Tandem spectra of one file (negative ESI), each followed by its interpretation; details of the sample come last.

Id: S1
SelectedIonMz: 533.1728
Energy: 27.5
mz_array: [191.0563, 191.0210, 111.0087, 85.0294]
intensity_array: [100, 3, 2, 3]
ann: ["C7H11O6-", null, null, null]
Interpretation: Tentative composition C19H33O17-.

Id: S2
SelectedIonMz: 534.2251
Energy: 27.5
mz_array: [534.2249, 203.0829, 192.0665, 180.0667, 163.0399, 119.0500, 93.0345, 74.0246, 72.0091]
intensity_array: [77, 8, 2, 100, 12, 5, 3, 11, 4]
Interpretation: Formula candidates: C29H32N3O7- (score 0.19, explains 89%). Fragments with one fitting formula: 74.0246 C2H4NO2-.

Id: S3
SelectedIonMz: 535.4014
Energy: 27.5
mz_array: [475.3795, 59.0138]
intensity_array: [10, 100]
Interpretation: Formula candidates: C32H55O6- (score 0.42, explains 60%). Fragments with one fitting formula: 59.0138 C2H3O2-.

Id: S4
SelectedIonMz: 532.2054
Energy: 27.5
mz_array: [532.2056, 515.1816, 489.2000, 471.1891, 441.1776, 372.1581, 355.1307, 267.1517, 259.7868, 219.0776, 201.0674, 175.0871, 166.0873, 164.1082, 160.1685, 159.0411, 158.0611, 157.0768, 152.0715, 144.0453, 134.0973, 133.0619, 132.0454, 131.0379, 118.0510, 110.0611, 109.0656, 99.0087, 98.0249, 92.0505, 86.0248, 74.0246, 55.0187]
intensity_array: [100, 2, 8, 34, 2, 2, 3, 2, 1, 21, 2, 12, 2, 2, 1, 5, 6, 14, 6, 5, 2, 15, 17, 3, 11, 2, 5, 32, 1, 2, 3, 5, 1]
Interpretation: Formula candidates: C24H30N5O9- (score 0.26, explains 100%). Precursor loses HNCO to 489.2000. Fragments with one fitting formula: 164.1082 C10H14NO-, 157.0768 C10H9N2-, 144.0453 C9H6NO-, 134.0973 C9H12N-, 118.0510 C4H8NO3-, 99.0087 C4H3O3-, 92.0505 C6H6N-, 86.0248 C3H4NO2-, 74.0246 C2H4NO2-.

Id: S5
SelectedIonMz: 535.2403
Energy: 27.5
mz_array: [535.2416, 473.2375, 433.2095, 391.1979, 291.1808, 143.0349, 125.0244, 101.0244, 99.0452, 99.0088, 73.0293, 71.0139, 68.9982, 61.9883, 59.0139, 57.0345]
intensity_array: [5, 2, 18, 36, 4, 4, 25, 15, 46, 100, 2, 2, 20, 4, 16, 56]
ann: ["C24H39O13- (precursor)", null, "C20H33O10-", "C18H31O9-", "C14H27O6-", null, "C6H5O3-", "C4H5O3-", "C5H7O2-", "C4H3O3-", null, null, "C3HO2-", null, "C2H3O2-", "C3H5O-"]
Interpretation: Tentative composition C24H39O13-.

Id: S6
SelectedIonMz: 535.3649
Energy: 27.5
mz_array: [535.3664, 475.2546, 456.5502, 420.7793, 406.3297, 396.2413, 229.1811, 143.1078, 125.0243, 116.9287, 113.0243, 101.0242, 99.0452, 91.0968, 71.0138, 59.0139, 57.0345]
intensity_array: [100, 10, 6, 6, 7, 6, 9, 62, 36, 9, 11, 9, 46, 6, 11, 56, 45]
ann: ["C31H51O7- (precursor)", null, null, null, null, null, "C13H25O3-", "C8H15O2-", "C6H5O3-", null, "C5H5O3-", "C4H5O3-", "C5H7O2-", null, "C3H3O2-", "C2H3O2-", "C3H5O-"]
Interpretation: Tentative composition C31H51O7-.

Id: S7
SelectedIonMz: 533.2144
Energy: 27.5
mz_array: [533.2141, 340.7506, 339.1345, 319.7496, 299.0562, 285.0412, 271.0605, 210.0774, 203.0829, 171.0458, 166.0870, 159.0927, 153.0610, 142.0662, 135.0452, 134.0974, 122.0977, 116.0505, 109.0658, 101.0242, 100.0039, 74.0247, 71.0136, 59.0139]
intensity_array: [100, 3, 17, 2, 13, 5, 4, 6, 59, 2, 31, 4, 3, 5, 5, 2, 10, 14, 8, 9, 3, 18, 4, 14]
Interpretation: Fragments with one fitting formula: 159.0927 C10H11N2-, 142.0662 C10H8N-, 122.0977 C8H12N-, 116.0505 C8H6N-, 109.0658 C7H9O-, 101.0242 C4H5O3-, 74.0247 C2H4NO2-, 71.0136 C3H3O2-, 59.0139 C2H3O2-.

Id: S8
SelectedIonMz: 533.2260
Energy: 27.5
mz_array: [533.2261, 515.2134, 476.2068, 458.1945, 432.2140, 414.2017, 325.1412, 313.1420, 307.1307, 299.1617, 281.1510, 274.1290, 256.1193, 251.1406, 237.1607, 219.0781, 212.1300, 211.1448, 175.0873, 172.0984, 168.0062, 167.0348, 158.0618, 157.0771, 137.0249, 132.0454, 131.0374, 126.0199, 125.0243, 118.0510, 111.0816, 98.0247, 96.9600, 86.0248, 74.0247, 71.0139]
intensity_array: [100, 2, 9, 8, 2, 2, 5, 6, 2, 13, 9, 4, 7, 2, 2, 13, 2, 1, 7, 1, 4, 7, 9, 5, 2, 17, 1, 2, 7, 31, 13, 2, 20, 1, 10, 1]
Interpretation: Precursor loses C2H5NO2 to 458.1945. Fragments with one fitting formula: 157.0771 C10H9N2-, 126.0199 C5H4NO3-, 125.0243 C6H5O3-, 118.0510 C4H8NO3-, 111.0816 C7H11O-, 98.0247 C4H4NO2-, 74.0247 C2H4NO2-.

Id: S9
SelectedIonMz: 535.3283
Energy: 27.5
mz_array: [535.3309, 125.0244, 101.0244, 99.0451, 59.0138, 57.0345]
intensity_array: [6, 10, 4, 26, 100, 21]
ann: ["C30H47O8- (precursor)", "C6H5O3-", "C4H5O3-", "C5H7O2-", "C2H3O2-", "C3H5O-"]
Interpretation: Tentative composition C30H47O8-.

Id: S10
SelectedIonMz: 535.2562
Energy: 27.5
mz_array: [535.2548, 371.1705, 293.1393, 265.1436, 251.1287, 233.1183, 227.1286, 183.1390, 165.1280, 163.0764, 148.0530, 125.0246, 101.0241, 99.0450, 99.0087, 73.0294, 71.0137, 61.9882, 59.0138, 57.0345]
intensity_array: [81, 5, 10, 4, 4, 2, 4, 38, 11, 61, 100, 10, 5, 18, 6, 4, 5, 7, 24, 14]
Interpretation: Formula candidates: C29H35N4O6- (score 0.20, explains 97%). Fragments with one fitting formula: 125.0246 C6H5O3-, 99.0450 C5H7O2-, 99.0087 C4H3O3-, 59.0138 C2H3O2-, 57.0345 C3H5O-.

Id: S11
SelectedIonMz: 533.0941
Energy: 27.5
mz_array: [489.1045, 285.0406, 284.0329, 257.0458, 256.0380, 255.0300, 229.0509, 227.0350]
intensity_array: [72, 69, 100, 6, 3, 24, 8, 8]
ann: ["C23H21O12- (loss of CO2)", "C15H9O6-", "C15H8O6-•", "C14H9O5-", null, null, "C13H9O4-", "C13H7O4-"]
Interpretation: Tentatively UNII-Y21Y84KXUM, O=C(O)CC(=O)OCC1OC(Oc2c(-c3ccc(O)cc3)oc3cc(O)cc(O)c3c2=O)C(O)C(O)C1O or a related isomer (C24H22O14, [M-H]-). Class: Flavonoids.
Structure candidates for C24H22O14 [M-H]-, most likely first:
  UNII-Y21Y84KXUM, O=C(O)CC(=O)OCC1OC(Oc2c(-c3ccc(O)cc3)oc3cc(O)cc(O)c3c2=O)C(O)C(O)C1O (0.35)
  O=C(O)CC(=O)OC1C(CO)OC(Oc2c(-c3ccc(O)cc3)oc3cc(O)cc(O)c3c2=O)C(O)C1O (0.08)
  O=C(O)CC(=O)OC1C(O)C(CO)OC(Oc2c(-c3ccc(O)cc3)oc3cc(O)cc(O)c3c2=O)C1O (0.07)
  not listed (0.50)

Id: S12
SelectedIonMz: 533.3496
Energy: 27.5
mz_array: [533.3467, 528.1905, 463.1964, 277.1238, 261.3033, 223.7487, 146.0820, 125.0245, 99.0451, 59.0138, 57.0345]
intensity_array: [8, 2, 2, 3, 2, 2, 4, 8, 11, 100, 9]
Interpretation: Formula candidates: C32H45N4O3- (score 0.30, explains 76%); C31H49O7- (score 0.18, explains 70%). Fragments with one fitting formula: 125.0245 C6H5O3-, 99.0451 C5H7O2-, 59.0138 C2H3O2-, 57.0345 C3H5O-.

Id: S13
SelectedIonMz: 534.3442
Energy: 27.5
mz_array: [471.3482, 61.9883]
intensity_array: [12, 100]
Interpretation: Tentative composition C30H48NO7-.

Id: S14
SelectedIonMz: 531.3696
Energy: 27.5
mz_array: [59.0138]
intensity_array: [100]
ann: ["C2H3O2-"]
Interpretation: Tentative composition C32H51O6-.

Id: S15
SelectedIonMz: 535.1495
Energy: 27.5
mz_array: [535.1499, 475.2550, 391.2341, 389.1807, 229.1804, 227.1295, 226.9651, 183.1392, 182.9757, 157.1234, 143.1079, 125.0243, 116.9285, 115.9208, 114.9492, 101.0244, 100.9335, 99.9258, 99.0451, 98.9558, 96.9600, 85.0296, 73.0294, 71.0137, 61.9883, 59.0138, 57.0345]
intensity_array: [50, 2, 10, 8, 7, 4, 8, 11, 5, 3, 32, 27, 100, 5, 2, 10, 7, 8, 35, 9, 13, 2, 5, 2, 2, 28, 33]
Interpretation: Fragments with one fitting formula: 143.1079 C8H15O2-, 125.0243 C6H5O3-, 101.0244 C4H5O3-, 99.0451 C5H7O2-, 59.0138 C2H3O2-, 57.0345 C3H5O-.

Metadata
Source given for the study: Astragalus membranaceus
Mass spectrometer: Q Exactive
Title: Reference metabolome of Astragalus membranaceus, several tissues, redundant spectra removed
